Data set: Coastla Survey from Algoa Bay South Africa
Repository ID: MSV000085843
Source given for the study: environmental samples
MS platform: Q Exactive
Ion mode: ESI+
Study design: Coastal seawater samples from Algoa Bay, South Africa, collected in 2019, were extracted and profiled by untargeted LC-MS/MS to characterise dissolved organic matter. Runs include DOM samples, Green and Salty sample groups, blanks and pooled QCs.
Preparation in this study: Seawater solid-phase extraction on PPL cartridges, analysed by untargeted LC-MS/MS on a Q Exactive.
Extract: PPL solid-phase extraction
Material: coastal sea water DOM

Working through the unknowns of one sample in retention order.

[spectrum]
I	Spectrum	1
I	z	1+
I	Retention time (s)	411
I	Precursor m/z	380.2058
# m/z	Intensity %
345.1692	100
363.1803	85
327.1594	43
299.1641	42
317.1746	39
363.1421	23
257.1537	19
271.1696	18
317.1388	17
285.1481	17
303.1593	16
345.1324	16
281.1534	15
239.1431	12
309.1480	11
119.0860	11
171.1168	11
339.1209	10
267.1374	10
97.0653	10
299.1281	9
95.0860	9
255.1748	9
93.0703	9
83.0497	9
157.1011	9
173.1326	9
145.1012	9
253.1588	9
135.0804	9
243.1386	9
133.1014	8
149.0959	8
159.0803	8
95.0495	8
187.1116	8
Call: C20H30NO6+; most likely C20H26O6 as [M+NH4]+. No structure assigned.
Fragment ions: 83.0497: C5H7O+; 93.0703: C7H9+; 95.0495: C6H7O+; 95.0860: C7H11+; 97.0653: C6H9O+; 119.0860: C9H11+; 133.1014: C10H13+; 135.0804: C9H11O+; 145.1012: C11H13+; 149.0959: C10H13O+; 157.1011: C12H13+; 159.0803: C11H11O+; 171.1168: C13H15+; 173.1326: C13H17+; 187.1116: C13H15O+; 239.1431: C17H19O+; 243.1386: C16H19O2+; 253.1588: C18H21O+; 255.1748: C18H23O+; 257.1537: C17H21O2+; 271.1696: C18H23O2+; 281.1534: C19H21O2+; 299.1281: C18H19O4+; 299.1641: C19H23O3+; 303.1593: C18H23O4+; 317.1388: C18H21O5+; 317.1746: C19H25O4+; 327.1594: C20H23O4+; 363.1803: C20H27O6+

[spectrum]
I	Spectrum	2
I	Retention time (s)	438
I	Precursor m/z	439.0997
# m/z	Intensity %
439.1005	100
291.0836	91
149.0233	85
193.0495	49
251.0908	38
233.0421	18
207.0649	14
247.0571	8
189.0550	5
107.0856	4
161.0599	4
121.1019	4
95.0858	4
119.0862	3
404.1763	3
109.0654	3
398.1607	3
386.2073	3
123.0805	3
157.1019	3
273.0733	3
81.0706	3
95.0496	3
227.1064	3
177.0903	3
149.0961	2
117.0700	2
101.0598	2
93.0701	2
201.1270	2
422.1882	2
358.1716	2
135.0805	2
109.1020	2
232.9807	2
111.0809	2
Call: C21H20NaO9+; most likely C21H20O9 as [M+Na]+. No structure assigned.
Fragment ions: 107.0856: C8H11+; 121.1019: C9H13+; 149.0233: C8H5O3+; 161.0599: C10H9O2+; 189.0550: C11H9O3+; 193.0495: C10H9O4+; 207.0649: C11H11O4+; 233.0421: C10H10NaO5+; 439.1005: C21H20NaO9+ precursor

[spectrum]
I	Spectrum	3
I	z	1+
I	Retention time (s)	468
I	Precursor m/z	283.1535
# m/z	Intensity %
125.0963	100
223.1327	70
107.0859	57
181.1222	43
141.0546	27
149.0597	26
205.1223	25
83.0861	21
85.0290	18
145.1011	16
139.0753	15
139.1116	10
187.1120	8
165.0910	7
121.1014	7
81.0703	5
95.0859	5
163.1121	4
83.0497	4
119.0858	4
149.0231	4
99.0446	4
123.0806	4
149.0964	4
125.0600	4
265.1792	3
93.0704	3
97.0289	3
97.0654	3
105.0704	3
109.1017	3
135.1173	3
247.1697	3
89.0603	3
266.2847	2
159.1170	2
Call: C15H23O5+; most likely C15H22O5 as [M+H]+. No structure assigned.
Fragment ions: 81.0703: C6H9+; 83.0497: C5H7O+; 83.0861: C6H11+; 85.0290: C4H5O2+; 95.0859: C7H11+; 99.0446: C5H7O2+; 107.0859: C8H11+; 119.0858: C9H11+; 121.1014: C9H13+; 125.0963: C8H13O+; 139.0753: C8H11O2+; 139.1116: C9H15O+; 141.0546: C7H9O3+; 145.1011: C11H13+; 149.0231: C8H5O3+; 149.0597: C9H9O2+; 163.1121: C11H15O+; 165.0910: C10H13O2+; 181.1222: C11H17O2+; 187.1120: C13H15O+; 205.1223: C13H17O2+; 223.1327: C13H19O3+

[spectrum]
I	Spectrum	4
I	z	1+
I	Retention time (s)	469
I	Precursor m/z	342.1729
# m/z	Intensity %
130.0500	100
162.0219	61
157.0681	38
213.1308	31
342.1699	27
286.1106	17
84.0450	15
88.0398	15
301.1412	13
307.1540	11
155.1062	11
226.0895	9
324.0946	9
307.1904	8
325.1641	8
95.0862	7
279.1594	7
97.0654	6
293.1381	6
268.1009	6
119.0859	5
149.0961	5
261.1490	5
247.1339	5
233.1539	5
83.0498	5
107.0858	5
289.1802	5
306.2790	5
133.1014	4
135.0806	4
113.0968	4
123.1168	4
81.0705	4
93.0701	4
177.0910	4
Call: Best ion formula, uncertain: C17H28NO4S+.
Fragment ions: 81.0705: C6H9+; 83.0498: C5H7O+; 84.0450: C4H6NO+; 88.0398: C3H6NO2+; 93.0701: C7H9+; 95.0862: C7H11+; 97.0654: C6H9O+; 107.0858: C8H11+; 113.0968: C7H13O+; 119.0859: C9H11+; 123.1168: C9H15+; 130.0500: C5H8NO3+; 133.1014: C10H13+; 135.0806: C9H11O+; 149.0961: C10H13O+; 155.1062: C9H15O2+; 157.0681: C8H13OS+; 162.0219: C5H8NO3S+; 177.0910: C11H13O2+; 213.1308: C12H21OS+; 226.0895: C11H16NO2S+; 233.1539: C15H21O2+; 247.1339: C15H19O3+; 261.1490: C16H21O3+; 268.1009: C13H18NO3S+; 279.1594: C16H23O4+; 286.1106: C13H20NO4S+

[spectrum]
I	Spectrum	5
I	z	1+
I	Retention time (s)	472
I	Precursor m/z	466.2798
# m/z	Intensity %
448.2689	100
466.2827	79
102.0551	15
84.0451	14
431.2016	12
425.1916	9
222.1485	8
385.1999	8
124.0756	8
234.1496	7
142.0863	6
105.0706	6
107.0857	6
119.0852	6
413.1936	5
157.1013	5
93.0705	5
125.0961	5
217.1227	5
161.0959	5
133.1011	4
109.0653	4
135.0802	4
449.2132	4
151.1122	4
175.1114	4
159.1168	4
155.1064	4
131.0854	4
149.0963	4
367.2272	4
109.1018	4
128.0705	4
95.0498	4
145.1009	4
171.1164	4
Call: Ion formula C25H40NO7+; adduct and structure open.

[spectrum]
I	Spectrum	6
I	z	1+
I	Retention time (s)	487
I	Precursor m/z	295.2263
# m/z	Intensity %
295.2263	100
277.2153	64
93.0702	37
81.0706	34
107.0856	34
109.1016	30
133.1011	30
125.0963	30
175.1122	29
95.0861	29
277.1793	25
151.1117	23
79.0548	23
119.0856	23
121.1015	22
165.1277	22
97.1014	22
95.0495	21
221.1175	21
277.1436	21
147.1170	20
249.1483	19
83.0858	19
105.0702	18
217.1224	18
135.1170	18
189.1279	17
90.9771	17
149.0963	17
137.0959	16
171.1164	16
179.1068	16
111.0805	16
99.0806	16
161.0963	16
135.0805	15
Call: Ion formula C18H31O3+; adduct and structure open.
Fragment ions: 79.0548: C6H7+; 81.0706: C6H9+; 83.0858: C6H11+; 93.0702: C7H9+; 95.0495: C6H7O+; 95.0861: C7H11+; 97.1014: C7H13+; 99.0806: C6H11O+; 105.0702: C8H9+; 107.0856: C8H11+; 109.1016: C8H13+; 111.0805: C7H11O+; 119.0856: C9H11+; 121.1015: C9H13+; 125.0963: C8H13O+; 133.1011: C10H13+; 135.0805: C9H11O+; 135.1170: C10H15+; 137.0959: C9H13O+; 147.1170: C11H15+; 149.0963: C10H13O+; 151.1117: C10H15O+; 161.0963: C11H13O+; 165.1277: C11H17O+; 179.1068: C11H15O2+; 295.2263: C18H31O3+ precursor

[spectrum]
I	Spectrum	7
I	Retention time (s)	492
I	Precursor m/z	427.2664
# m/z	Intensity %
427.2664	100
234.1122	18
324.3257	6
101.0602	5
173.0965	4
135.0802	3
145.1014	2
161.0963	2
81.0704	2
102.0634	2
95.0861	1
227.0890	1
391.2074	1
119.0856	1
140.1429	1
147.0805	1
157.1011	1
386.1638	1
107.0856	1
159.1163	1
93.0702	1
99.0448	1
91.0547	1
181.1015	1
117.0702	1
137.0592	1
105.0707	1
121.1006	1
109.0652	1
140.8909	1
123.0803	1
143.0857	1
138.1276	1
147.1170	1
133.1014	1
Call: By mass alone: 157.1011 C12H13+, 145.1014 C11H13+, 119.0856 C9H11+, 101.0602 C5H9O2+, 95.0861 C7H11+, 81.0704 C6H9+.

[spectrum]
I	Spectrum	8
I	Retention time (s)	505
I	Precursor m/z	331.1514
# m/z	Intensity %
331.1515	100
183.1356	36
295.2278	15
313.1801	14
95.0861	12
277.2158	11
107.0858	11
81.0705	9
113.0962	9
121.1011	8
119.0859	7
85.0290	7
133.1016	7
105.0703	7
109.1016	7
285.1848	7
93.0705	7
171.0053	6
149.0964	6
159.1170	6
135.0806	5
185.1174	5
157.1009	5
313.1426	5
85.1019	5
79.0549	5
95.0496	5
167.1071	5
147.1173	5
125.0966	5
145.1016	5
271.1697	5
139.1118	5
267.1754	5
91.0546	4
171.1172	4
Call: C17H24NaO5+; most likely C17H24O5 as [M+Na]+. No structure assigned.
Fragment ions: 79.0549: C6H7+; 81.0705: C6H9+; 85.0290: C4H5O2+; 85.1019: C6H13+; 91.0546: C7H7+; 93.0705: C7H9+; 95.0496: C6H7O+; 95.0861: C7H11+; 105.0703: C8H9+; 107.0858: C8H11+; 109.1016: C8H13+; 113.0962: C7H13O+; 119.0859: C9H11+; 121.1011: C9H13+; 125.0966: C8H13O+; 133.1016: C10H13+; 135.0806: C9H11O+; 139.1118: C9H15O+; 145.1016: C11H13+; 147.1173: C11H15+; 149.0964: C10H13O+; 157.1009: C12H13+; 159.1170: C12H15+; 167.1071: C10H15O2+; 171.1172: C13H15+; 183.1356: C9H20NaO2+; 185.1174: C10H17O3+; 313.1426: C17H22NaO4+; 331.1515: C17H24NaO5+ precursor

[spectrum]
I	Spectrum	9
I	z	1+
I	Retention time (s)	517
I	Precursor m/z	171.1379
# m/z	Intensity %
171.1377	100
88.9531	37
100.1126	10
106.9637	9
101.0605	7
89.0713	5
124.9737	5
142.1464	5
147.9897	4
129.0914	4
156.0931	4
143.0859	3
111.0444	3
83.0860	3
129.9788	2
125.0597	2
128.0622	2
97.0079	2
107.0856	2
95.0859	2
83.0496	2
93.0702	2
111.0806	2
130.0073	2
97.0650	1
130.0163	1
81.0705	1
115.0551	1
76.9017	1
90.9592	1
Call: C10H19O2+; most likely C10H18O2 as [M+H]+. No structure assigned.

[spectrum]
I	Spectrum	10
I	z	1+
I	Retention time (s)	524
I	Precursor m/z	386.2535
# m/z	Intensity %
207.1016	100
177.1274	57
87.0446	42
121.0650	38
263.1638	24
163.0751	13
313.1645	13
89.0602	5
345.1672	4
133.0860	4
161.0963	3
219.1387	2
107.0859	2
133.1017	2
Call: [M+NH4]+ of C20H32O6, probably Cc1cc(CCC(=O)OCCOCCOCCO)cc(C(C)(C)C)c1O.
Structure candidates for C20H32O6 [M+NH4]+, most likely first: 0.79 Cc1cc(CCC(=O)OCCOCCOCCO)cc(C(C)(C)C)c1O; 0.21 something else
Fragment ions: 87.0446: C4H7O2+; 89.0602: C4H9O2+ from *CCOCCO; 121.0650: C8H9O+; 133.0860: C6H13O3+ from *CCOCCOCCO; 163.0751: C10H11O2+; 177.1274: C12H17O+ from *Cc1cc(C)c(O)c(C(C)(C)C)c1; 207.1016: C12H15O3+; 313.1645: C16H25O6+ from *c1cc(CCC(=O)OCCOCCOCCO)cc(C)c1O

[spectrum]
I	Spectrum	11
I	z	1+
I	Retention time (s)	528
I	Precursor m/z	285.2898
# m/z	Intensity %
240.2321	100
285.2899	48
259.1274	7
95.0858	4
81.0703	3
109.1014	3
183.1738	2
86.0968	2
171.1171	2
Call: Likely N-[3-(Dimethylamino)propyl]dodecanamide, CCCCCCCCCCCC(=O)NCCCN(C)C or a close isomer (C17H36N2O, [M+H]+).
Structure candidates for C17H36N2O [M+H]+, most likely first: 0.74 N-[3-(Dimethylamino)propyl]dodecanamide, CCCCCCCCCCCC(=O)NCCCN(C)C; 0.26 something else
Fragment ions: 240.2321: C15H30NO+; 285.2899: C17H37N2O+ precursor

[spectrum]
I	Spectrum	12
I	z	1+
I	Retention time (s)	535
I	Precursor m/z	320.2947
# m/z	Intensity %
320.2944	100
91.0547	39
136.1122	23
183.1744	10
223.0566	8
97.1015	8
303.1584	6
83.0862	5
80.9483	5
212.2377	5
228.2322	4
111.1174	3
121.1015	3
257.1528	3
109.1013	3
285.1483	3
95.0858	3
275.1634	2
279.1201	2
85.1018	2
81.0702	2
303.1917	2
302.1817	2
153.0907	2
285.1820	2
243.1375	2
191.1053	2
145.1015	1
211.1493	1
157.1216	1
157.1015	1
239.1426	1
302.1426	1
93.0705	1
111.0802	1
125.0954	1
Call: C21H38NO+; most likely C21H38NO as [M]+. No structure assigned. Class: Benzene and substituted derivatives.
Fragment ions: 81.0702: C6H9+; 83.0862: C6H11+; 85.1018: C6H13+; 91.0547: C7H7+; 95.0858: C7H11+; 97.1015: C7H13+; 109.1013: C8H13+; 111.1174: C8H15+; 121.1015: C9H13+; 136.1122: C9H14N+; 183.1744: C12H23O+; 212.2377: C14H30N+; 228.2322: C14H30NO+; 320.2944: C21H38NO+ precursor

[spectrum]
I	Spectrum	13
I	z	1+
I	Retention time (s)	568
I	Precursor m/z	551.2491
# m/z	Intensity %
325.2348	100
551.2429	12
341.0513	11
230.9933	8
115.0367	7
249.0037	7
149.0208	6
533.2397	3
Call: Probably SQMG 14:0, C23H44O11S, as [M+Na]+.
Fragment ions: 115.0367: C3H8NaO3+; 325.2348: C17H34NaO4+; 341.0513: C9H18NaO10S+

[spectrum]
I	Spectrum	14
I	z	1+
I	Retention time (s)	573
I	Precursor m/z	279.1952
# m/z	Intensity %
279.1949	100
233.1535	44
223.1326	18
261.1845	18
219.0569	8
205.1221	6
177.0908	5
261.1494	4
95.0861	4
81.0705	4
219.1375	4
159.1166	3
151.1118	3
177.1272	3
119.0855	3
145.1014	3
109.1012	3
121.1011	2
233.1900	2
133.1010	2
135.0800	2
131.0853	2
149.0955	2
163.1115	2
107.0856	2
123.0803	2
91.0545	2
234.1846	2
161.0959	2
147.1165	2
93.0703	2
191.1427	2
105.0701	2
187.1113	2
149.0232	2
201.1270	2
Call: C17H27O3+; most likely C17H26O3 as [M+H]+. No structure assigned.
Fragment ions: 81.0705: C6H9+; 91.0545: C7H7+; 93.0703: C7H9+; 95.0861: C7H11+; 107.0856: C8H11+; 109.1012: C8H13+; 119.0855: C9H11+; 121.1011: C9H13+; 123.0803: C8H11O+; 131.0853: C10H11+; 133.1010: C10H13+; 135.0800: C9H11O+; 145.1014: C11H13+; 147.1165: C11H15+; 151.1118: C10H15O+; 159.1166: C12H15+; 161.0959: C11H13O+; 163.1115: C11H15O+; 177.0908: C11H13O2+; 177.1272: C12H17O+; 205.1221: C13H17O2+; 223.1326: C13H19O3+; 233.1535: C15H21O2+; 233.1900: C16H25O+; 279.1949: C17H27O3+ precursor

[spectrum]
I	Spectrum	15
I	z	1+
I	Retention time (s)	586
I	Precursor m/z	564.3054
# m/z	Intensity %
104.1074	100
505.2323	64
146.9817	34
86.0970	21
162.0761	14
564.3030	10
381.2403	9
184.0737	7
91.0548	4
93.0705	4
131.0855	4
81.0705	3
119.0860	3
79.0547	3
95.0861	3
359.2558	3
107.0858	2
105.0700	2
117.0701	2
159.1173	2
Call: Probably LPC 20:5, C28H48NO7P, as [M+Na]+.
Fragment ions: 86.0970: C5H12N+; 104.1074: C5H14NO+; 146.9817: C2H5NaO4P+; 162.0761: C6H12NO4+; 505.2323: C25H39NaO7P+; 564.3030: C28H48NNaO7P+ precursor
